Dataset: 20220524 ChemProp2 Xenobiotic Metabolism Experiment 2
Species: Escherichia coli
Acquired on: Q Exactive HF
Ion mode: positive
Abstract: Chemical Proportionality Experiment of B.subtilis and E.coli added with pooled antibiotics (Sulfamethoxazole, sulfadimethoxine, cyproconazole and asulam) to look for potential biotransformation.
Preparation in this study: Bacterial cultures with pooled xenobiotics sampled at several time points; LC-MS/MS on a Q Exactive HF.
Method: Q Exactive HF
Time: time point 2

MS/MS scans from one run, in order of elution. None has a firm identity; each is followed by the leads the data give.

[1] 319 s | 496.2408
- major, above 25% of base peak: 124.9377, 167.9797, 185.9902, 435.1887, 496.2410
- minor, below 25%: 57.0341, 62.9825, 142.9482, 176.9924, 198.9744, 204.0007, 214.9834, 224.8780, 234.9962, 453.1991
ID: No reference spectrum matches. Tentative formulas, best first: C22H44NO5P2S+ 0.09.

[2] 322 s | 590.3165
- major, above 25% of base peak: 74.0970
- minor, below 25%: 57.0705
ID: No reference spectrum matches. Tentative formulas, best first: C28H48NO12+ 0.43. Small ions: 74.0970 C4H12N+.

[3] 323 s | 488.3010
- major, above 25% of base peak: 74.0970 [C4H12N+]
- minor, below 25%: 57.0706 [C4H9+], 99.0588, 119.0858 [C9H11+], 120.9661, 135.0804 [C9H11O+], 220.1848, 267.6992, 325.0609, 450.7057
ID: Best ion formula, uncertain: C28H42NO6+. This scan alone may not settle the call.

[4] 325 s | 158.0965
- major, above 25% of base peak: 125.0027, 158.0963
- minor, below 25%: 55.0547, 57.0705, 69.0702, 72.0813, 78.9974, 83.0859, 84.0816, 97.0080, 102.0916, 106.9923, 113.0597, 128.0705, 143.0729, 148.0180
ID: Best ion formula, uncertain: C11H12N+. May be an in-source fragment.

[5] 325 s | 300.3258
- major, above 25% of base peak: 57.0706 [C4H9+], 62.0607 [C2H8NO+], 244.2631 [C15H34NO+ loss of C4H8], 282.2789, 300.3252 [C19H42NO+ precursor]
- minor, below 25%: 71.0862 [C5H11+], 85.1014 [C6H13+], 86.0603, 100.0760, 114.9990, 118.1224 [C6H16NO+], 128.8747, 144.9785, 272.1667, 282.3324
ID: C19H42NO+; most likely C19H41NO as [M+H]+. No structure assigned.

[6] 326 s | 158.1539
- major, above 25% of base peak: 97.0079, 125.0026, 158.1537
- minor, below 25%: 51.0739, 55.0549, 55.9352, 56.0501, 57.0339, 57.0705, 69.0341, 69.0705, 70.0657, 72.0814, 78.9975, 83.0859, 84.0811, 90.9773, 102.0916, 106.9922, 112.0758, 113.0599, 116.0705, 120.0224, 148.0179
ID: C9H20NO+; most likely C9H19NO as [M+H]+. No structure assigned.

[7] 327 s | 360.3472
- major, above 25% of base peak: 88.0762 [C4H10NO+], 360.3478 [C21H46NO3+ precursor]
- minor, below 25%: 54.9590, 57.0705 [C4H9+], 70.0656 [C4H8N+], 71.0861 [C5H11+], 74.0971 [C4H12N+], 85.1016 [C6H13+], 102.0919 [C5H12NO+], 114.0721, 132.1017 [C6H14NO2+], 150.1126 [C6H16NO3+], 187.1105, 207.8237, 224.8827, 298.3103 [C19H40NO+ loss of C2H6O2], 305.3237, 342.3359 [C21H44NO2+ loss of H2O]
ID: Best ion formula, uncertain: C21H46NO3+.

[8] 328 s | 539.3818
- major, above 25% of base peak: 325.2735 [C20H37O3+]
- minor, below 25%: 69.0703 [C5H9+], 83.0856 [C6H11+], 107.8500, 132.9553, 224.9013, 340.9892
ID: A weak lead: LPE 21:1, C26H52NO7P, [M+NH4]+.

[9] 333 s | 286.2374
- major, above 25% of base peak: 86.0968 [C5H12N+], 132.1019 [C6H14NO2+]
- minor, below 25%: 57.0705 [C4H9+], 71.0861 [C5H11+], 81.0703, 85.1016 [C6H13+], 95.0859, 155.1428
ID: Tentatively 2-(decanoylamino)hexanoic acid, CCCCCCCCCC(=O)NC(CCCC)C(=O)O or a related isomer (C16H31NO3, [M+H]+). Class: Carboxylic acids and derivatives.
Structure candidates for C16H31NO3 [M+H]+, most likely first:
  Leu-C10:0, CCCCCCCCCC(=O)NC(CC(C)C)C(=O)O: 30%
  2-(decanoylamino)hexanoic acid, CCCCCCCCCC(=O)NC(CCCC)C(=O)O: 4%
  2-(decanoylamino)-3-methylpentanoic acid, CCCCCCCCCC(=O)NC(C(=O)O)C(C)CC (in silico): 3%
  none of these: 63%

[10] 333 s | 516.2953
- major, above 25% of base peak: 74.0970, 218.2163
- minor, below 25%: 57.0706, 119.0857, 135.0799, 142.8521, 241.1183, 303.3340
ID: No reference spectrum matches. No formula scored well. Small ions: 119.0857 C9H11+, 74.0970 C4H12N+.

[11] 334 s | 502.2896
- major, above 25% of base peak: 120.9662, 164.0081 [C2H8NNaO4P+], 339.2889 [C21H39O3+], 459.2475 [C21H41NaO7P+ loss of C2H5N]
- minor, below 25%: 55.0549 [C4H7+], 57.0342 [C3H5O+], 57.0705 [C4H9+], 67.0548 [C5H7+], 69.0704 [C5H9+], 71.0861 [C5H11+], 79.0546, 81.0704 [C6H9+], 83.0860 [C6H11+], 85.1016, 93.0702, 95.0859 [C7H11+], 97.0652, 97.1015 [C7H13+], 107.0857 [C8H11+], 109.1014 [C8H13+], 111.1171, 121.1012 [C9H13+], 123.1166, 135.1169 [C10H15+], 145.9977 [C2H6NNaO3P+], 149.1323, 195.0028 [C3H9NaO6P+], 219.0551, 265.2522, 361.2699, 502.2931 [C23H46NNaO7P+ precursor]
ID: Ion formula C23H46NNaO7P+; adduct and structure open. Class: Glycerophospholipids.

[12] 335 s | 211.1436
- major, above 25% of base peak: 70.0656 [C4H8N+], 86.0968 [C5H12N+], 98.9845, 211.1444 [C11H19N2O2+ precursor]
- minor, below 25%: 57.0705 [C4H9+], 69.0703, 71.0861, 81.0704, 95.0857 [C7H11+], 98.0604 [C5H8NO+], 109.1016, 114.0917 [C6H12NO+ loss of C5H7NO], 123.0802 [C8H11O+ loss of C3H8N2O], 138.1270 [C9H16N+ loss of C2H3NO2], 153.0910 [C9H13O2+ loss of C2H6N2], 154.0739, 155.1544 [C9H19N2+ loss of C2O2], 169.1013, 183.1491 [C10H19N2O+ loss of CO]
ID: Ion formula C11H19N2O2+; adduct and structure open.

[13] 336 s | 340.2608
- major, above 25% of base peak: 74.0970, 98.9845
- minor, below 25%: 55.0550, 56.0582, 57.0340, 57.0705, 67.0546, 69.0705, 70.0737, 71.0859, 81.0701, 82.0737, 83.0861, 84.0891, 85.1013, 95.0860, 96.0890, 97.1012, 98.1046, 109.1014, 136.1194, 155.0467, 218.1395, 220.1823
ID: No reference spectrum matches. No formula scored well. Small ions: 97.1012 C7H13+, 95.0860 C7H11+, 83.0861 C6H11+, 81.0701 C6H9+, 74.0970 C4H12N+, 67.0546 C5H7+, 57.0340 C3H5O+.

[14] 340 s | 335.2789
- major, above 25% of base peak: 57.0705 [C4H9+], 71.0861 [C5H11+], 85.1016 [C6H13+], 89.0601
- minor, below 25%: 73.0652 [C4H9O+], 83.0857, 99.1172, 107.0704 [C4H11O3+], 133.0860, 151.0961, 169.0965, 177.1114, 195.1225 [C8H19O5+]
ID: Tentatively 2-[2-[2-(2-decoxyethoxy)ethoxy]ethoxy]ethanol, CCCCCCCCCCOCCOCCOCCOCCO or a related isomer (C18H38O5, [M+H]+). Class: Organooxygen compounds.
Structure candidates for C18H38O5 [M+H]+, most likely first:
  2-[2-[2-(2-decoxyethoxy)ethoxy]ethoxy]ethanol, CCCCCCCCCCOCCOCCOCCOCCO: 70%
  none of these: 30%

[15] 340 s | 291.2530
- major, above 25% of base peak: 57.0705 [C4H9+], 71.0861 [C5H11+], 85.1016 [C6H13+], 89.0601
- minor, below 25%: 107.0704 [C4H11O3+], 133.0856, 151.0961 [C6H15O4+]
ID: Tentatively 2-[2-(2-decoxyethoxy)ethoxy]ethanol, CCCCCCCCCCOCCOCCOCCO or a related isomer (C16H34O4, [M+H]+). Class: Organooxygen compounds.
Structure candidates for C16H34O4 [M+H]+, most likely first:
  2-[2-(2-decoxyethoxy)ethoxy]ethanol, CCCCCCCCCCOCCOCCOCCO: 54%
  2-[2-(2-decan-2-yloxyethoxy)ethoxy]ethanol, CCCCCCCCC(C)OCCOCCOCCO: 4%
  none of these: 42%

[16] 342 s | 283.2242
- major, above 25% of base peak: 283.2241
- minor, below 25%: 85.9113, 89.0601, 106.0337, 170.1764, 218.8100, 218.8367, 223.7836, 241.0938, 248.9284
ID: Best ion formula, uncertain: C15H32NaO3+. This scan alone may not settle the call.
